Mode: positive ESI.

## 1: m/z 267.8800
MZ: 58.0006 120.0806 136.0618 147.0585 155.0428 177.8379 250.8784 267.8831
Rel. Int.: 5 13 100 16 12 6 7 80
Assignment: No confident match or formula. Retention time: 29 s.

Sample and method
Organism: Mus musculus
MS platform: Q Exactive
Material: vagina
Sex: female
Extract: methanol-water (1:1)
Method: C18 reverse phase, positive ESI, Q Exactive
Dataset: ABX 3D Mouse Plates 17-21
MassIVE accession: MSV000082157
